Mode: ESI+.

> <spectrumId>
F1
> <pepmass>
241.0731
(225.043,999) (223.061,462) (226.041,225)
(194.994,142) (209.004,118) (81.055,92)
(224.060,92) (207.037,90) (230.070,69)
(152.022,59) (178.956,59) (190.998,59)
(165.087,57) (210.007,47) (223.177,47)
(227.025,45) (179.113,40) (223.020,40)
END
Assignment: Reads as siloxane background ion. This scan alone may not settle the call. Estimated probability 0.93. Elutes at 4.8 min.

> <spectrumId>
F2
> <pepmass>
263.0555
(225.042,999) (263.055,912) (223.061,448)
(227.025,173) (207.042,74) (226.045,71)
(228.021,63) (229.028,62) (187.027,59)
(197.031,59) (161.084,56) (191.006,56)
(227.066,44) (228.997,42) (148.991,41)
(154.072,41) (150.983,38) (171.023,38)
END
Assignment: Reads as siloxane background ion. Estimated probability 0.95. Elutes at 4.7 min.

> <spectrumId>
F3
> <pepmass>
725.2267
(419.132,999) [C21H23O9+] (389.088,276) (420.140,218)
(361.094,165) [C11H21O13+] (404.106,98) (421.140,75)
(365.230,73) [C21H33O5+] (390.087,63) (275.198,60) [C18H27O2+]
(422.160,52) (346.065,49) (347.077,44) [C17H15O8+]
(177.049,39) (373.056,39) (459.271,39)
(131.084,38) (137.059,36) (341.022,34)
END
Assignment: [M+H]+ of C33H40O18; a weak lead is Natsudaidain 3-(4-O-3-hydroxy-3-methylglutaroylglucoside), COc1ccc(-c2oc3c(OC)c(OC)c(OC)c(OC)c3c(=O)c2OC2OC(CO)C(OC(=O)CC(C)(O)CC(=O)O)C(O)C2O)cc1OC or something close to it. Estimated probability 0.52. Elutes at 4.1 min.
Structure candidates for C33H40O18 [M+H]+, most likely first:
- Natsudaidain 3-(4-O-3-hydroxy-3-methylglutaroylglucoside), COc1ccc(-c2oc3c(OC)c(OC)c(OC)c(OC)c3c(=O)c2OC2OC(CO)C(OC(=O)CC(C)(O)CC(=O)O)C(O)C2O)cc1OC: 0.43
- COc1ccc(-c2oc3c(OC)c(OC)c(OC)c(OC)c3c(=O)c2OC2OC(COC(=O)CC(C)(O)CC(=O)O)C(O)C(O)C2O)cc1OC: 0.36
- something else: 0.21

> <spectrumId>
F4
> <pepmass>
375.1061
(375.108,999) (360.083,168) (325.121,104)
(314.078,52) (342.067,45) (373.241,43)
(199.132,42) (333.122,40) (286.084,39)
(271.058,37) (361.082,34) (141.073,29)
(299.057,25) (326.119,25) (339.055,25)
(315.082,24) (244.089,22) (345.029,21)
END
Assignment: Best ion formula, uncertain: C19H19O8+. Elutes at 4.4 min.

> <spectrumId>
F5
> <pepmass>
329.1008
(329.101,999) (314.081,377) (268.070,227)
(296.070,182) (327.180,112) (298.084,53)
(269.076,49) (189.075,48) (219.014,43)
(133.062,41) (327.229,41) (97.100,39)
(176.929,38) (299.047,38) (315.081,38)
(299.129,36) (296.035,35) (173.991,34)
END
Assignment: Likely formula C18H16O6 ([M+H]+, ion C18H17O6+). Elutes at 4.4 min.

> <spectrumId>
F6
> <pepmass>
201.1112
(141.090,999) [C8H13O2+] (169.086,706) [C9H13O3+] (155.070,563) [C8H11O3+]
(127.074,394) [C7H11O2+] (173.079,360) [C8H13O4+] (187.094,198)
(81.071,171) [C6H9+] (95.050,151) [C6H7O+] (123.045,136) [C7H7O2+]
(85.064,124) [C5H9O+] (109.065,121) [C7H9O+] (142.094,94)
(141.051,92) (113.058,89) [C6H9O2+] (177.987,82)
(121.101,77) [C9H13+] (176.974,69) (142.059,67)
END
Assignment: Likely formula C10H16O4 ([M+H]+, ion C10H17O4+). Estimated probability 0.86. Elutes at 4.6 min.

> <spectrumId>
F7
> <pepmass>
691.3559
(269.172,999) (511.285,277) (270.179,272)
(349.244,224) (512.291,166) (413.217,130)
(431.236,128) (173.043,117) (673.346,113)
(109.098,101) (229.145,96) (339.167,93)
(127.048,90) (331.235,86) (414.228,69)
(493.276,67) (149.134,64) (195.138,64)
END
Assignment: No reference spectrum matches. Tentative formulas, best first: C39H51N2O9+ (score 0.11, explains 92%). Precursor loses H2O to 673.346. Elutes at 4.3 min.

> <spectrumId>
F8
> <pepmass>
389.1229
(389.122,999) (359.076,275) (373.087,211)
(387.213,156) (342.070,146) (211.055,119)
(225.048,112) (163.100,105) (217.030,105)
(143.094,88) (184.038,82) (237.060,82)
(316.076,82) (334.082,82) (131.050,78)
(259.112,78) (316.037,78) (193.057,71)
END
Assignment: Best ion formula, uncertain: C20H21O8+. Elutes at 4.4 min.

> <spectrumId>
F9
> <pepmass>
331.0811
(331.080,999) [precursor] (316.058,572) (329.209,81)
(149.060,63) [C9H9O2+] (329.186,61) (273.042,49)
(317.056,47) (245.046,45) [C13H9O5+] (301.045,32)
(207.061,30) (297.144,30) (213.962,29)
(301.016,28) (274.042,26) (186.013,24)
(228.039,24) (225.057,24) (127.003,22)
END
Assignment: Best ion formula, uncertain: C17H15O7+. Likely class: Flavonoids. Estimated probability 0.69. Elutes at 4.2 min.

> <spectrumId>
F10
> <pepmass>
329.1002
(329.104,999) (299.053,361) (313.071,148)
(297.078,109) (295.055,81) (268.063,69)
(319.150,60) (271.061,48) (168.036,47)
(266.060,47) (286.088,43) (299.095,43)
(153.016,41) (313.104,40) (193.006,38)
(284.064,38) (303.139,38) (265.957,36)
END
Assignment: Likely formula C18H16O6 ([M+H]+, ion C18H17O6+). Elutes at 4.1 min.

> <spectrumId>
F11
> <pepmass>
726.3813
(726.379,999) [precursor] (682.347,90) (654.359,47)
(723.381,47) (610.336,38) (372.169,37)
(708.363,36) [C34H51N7NaO8+] (706.388,34) (638.331,33)
(307.157,31) (664.343,30) (425.250,28)
(457.321,25) (417.177,24) (683.358,24)
(314.662,23) (496.287,23) (700.387,23)
END
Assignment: Likely formula C34H53N7O9 ([M+Na]+, ion C34H53N7NaO9+). This scan alone may not settle the call. Estimated probability 0.72. Elutes at 4.4 min.

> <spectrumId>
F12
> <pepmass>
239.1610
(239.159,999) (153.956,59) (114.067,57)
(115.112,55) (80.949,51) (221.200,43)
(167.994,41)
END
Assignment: Ion formula C12H24NaO3+; adduct and structure open. This ion alone may not settle the call. Elutes at 4.3 min.

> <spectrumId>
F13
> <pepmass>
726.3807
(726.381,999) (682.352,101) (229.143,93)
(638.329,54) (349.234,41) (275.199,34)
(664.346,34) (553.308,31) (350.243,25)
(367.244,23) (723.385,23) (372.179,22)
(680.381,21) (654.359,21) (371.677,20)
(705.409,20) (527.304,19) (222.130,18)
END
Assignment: Likely formula C34H53N7O9 ([M+Na]+, ion C34H53N7NaO9+). This scan alone may not settle the call. Estimated probability 0.72. Elutes at 4.5 min.

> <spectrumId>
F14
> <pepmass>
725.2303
(419.135,999) (420.137,297) (389.086,285) [C19H17O9+]
(361.099,56) (371.075,55) [C19H15O8+] (723.417,52)
(530.733,49) (404.118,47) (421.134,46) [C17H25O12+]
(390.089,41) (333.175,39) (708.370,39)
(106.069,37) (331.051,37) (365.129,34)
(345.292,33) (367.077,30) (301.163,29)
END
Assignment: [M+H]+ of C33H40O18; a weak lead is Natsudaidain 3-(4-O-3-hydroxy-3-methylglutaroylglucoside), COc1ccc(-c2oc3c(OC)c(OC)c(OC)c(OC)c3c(=O)c2OC2OC(CO)C(OC(=O)CC(C)(O)CC(=O)O)C(O)C2O)cc1OC or something close to it. Estimated probability 0.52. Elutes at 4.1 min.
Structure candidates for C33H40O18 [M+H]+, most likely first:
- Natsudaidain 3-(4-O-3-hydroxy-3-methylglutaroylglucoside), COc1ccc(-c2oc3c(OC)c(OC)c(OC)c(OC)c3c(=O)c2OC2OC(CO)C(OC(=O)CC(C)(O)CC(=O)O)C(O)C2O)cc1OC: 0.43
- COc1ccc(-c2oc3c(OC)c(OC)c(OC)c(OC)c3c(=O)c2OC2OC(COC(=O)CC(C)(O)CC(=O)O)C(O)C(O)C2O)cc1OC: 0.36
- something else: 0.21

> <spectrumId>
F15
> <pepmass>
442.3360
(425.312,999) [C21H45O8+] (117.090,429) [C6H13O2+] (175.130,351)
(442.335,227) [precursor] (426.317,127) (227.182,102)
(233.172,102) [C12H25O4+] (440.196,95) (223.104,76)
(375.080,76) (219.014,73) (180.076,71)
(193.145,61) (345.152,61) (117.066,58)
(118.096,58) (296.982,58) (119.093,56)
END
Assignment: Best ion formula, uncertain: C21H48NO8+. This ion alone may not settle the call. Estimated probability 0.70. Elutes at 4.2 min.

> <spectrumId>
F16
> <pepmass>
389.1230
(389.122,999) [precursor] (359.075,441) [C18H15O8+] (374.104,108)
(360.074,60) (341.065,53) [C18H13O7+] (197.006,42) [C8H5O6+]
(163.073,32) [C10H11O2+] (169.009,26) (356.086,24)
(343.048,23) (331.079,19) [C17H15O7+] (316.064,17)
(316.040,16) (229.138,14) (322.055,14)
(332.086,14) (193.082,13) (342.067,13)
END
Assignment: Likely formula C20H20O8 ([M+H]+, ion C20H21O8+). This scan alone may not settle the call. Estimated probability 0.84. Elutes at 4.4 min.

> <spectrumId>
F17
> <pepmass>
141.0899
(141.090,999) [precursor] (81.069,579) [C6H9+] (109.064,496) [C7H9O+]
(79.054,113) [C6H7+] (110.071,50) (127.065,32)
END
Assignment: Ion formula C8H13O2+; adduct and structure open. This scan alone may not settle the call. Estimated probability 0.98. Elutes at 4.5 min.

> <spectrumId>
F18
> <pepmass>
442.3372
(117.091,999) [C6H13O2+] (425.310,959) [C21H45O8+] (442.334,464) [precursor]
(233.175,368) [C12H25O4+] (175.133,319) [C9H19O3+] (426.311,238)
(367.270,192) (177.135,161) (251.185,145) [C12H27O5+]
(291.216,121) (314.094,114) (425.266,111)
(427.314,105) (176.136,102) (193.139,102)
(266.223,102) (298.130,102) (148.119,99)
END
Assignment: [M+NH4]+ of C21H44O8; a weak lead is PPG (7), CC(O)COC(C)COC(C)COC(C)COC(C)COC(C)COC(C)CO or something close to it. Estimated probability 0.54. Elutes at 4.2 min.
Structure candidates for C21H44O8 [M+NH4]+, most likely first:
- PPG (7), CC(O)COC(C)COC(C)COC(C)COC(C)COC(C)COC(C)CO: 0.21
- OCCCOCCCOCCCOCCCOCCCOCCCOCCCO: 0.10
- CC(O)COCC(C)OCC(C)OCC(C)OCC(C)OCC(C)OCC(C)O: 0.05
- something else: 0.64

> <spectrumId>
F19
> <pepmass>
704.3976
(704.400,999) [precursor] (686.388,454) [C34H52N7O8+] (221.128,384) [C12H17N2O2+]
(687.389,315) (249.123,263) [C13H17N2O3+] (306.143,251)
(688.393,189) (676.405,188) [C33H54N7O8+] (591.311,169)
(185.094,158) (120.081,146) [C8H10N+] (167.084,127) [C13H11+]
(157.130,121) (284.191,121) [C9H26N5O5+] (419.234,119)
(658.388,117) [C33H52N7O7+] (319.175,112) (502.262,106)
END
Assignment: Likely formula C34H53N7O9 ([M+H]+, ion C34H54N7O9+). This scan alone may not settle the call. Estimated probability 0.83. Elutes at 4.4 min.

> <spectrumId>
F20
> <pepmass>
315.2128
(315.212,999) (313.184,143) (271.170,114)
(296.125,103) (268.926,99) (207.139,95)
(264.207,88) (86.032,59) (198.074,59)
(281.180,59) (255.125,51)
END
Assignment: Ion formula C15H32NaO5+; adduct and structure open. This ion alone may not settle the call. Elutes at 4.6 min.

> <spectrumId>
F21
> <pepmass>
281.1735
(281.173,999) [precursor] (147.116,242) [C11H15+] (207.138,237) [C13H19O2+]
(171.116,113) [C13H15+] (119.086,98) [C9H11+] (95.085,94) [C7H11+]
(79.055,76) [C6H7+] (91.053,73) [C7H7+] (189.126,68) [C13H17O+]
(161.108,60) (120.099,57) (145.084,53) [C7H13O3+]
(161.131,50) [C12H17+] (81.030,48) (81.074,48)
(97.101,48) [C7H13+] (271.158,44) (201.094,42)
END
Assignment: Likely formula C16H24O4 ([M+H]+, ion C16H25O4+). Estimated probability 0.82. Elutes at 4.5 min.
Structure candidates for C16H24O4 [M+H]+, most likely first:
- methyl 2-[3-(2-methoxy-2-oxoethyl)-1-adamantyl]acetate, COC(=O)CC12CC3CC(C1)CC(CC(=O)OC)(C3)C2: 0.29
- something else: 0.71

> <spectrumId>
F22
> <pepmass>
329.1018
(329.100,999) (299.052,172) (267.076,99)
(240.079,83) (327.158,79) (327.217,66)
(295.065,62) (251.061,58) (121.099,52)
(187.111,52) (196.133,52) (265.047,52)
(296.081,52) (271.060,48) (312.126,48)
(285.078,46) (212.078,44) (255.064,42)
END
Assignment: Best ion formula, uncertain: C18H17O6+. Elutes at 4.1 min.

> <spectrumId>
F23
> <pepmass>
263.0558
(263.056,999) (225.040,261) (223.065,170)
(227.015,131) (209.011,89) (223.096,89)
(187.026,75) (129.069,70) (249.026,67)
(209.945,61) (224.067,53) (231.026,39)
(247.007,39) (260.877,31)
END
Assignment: Reads as siloxane background ion. This scan alone may not settle the call. Estimated probability 0.93. Elutes at 4.7 min.

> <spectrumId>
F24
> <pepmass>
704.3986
(704.396,999) [precursor] (686.387,374) [C34H52N7O8+] (687.393,156)
(591.313,145) (221.129,130) [C12H17N2O2+] (676.401,126) [C33H54N7O8+]
(306.145,126) (185.090,78) (668.377,77) [C34H50N7O7+]
(688.397,61) (677.406,55) (205.096,50) [C11H13N2O2+]
(120.079,50) [C8H10N+] (633.364,49) [C31H49N6O8+] (238.114,47) [C6H16N5O5+]
(249.120,39) (185.128,39) [C9H17N2O2+] (659.372,37) [C33H51N6O8+]
END
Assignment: Likely formula C34H53N7O9 ([M+H]+, ion C34H54N7O9+). Estimated probability 0.87. Elutes at 4.5 min.

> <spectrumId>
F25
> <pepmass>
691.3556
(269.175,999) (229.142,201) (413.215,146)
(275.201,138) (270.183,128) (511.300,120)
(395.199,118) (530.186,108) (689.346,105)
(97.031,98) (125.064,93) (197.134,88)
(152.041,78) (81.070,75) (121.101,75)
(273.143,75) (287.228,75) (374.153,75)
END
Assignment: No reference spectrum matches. No confident formula. Fragments with one fitting formula: 121.101 C9H13+, 81.070 C6H9+. Elutes at 4.3 min.

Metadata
Organism: Citrus sinensis
MS platform: maXis 4G
Extract: ethanol (100%)
Material: leaf
Dataset: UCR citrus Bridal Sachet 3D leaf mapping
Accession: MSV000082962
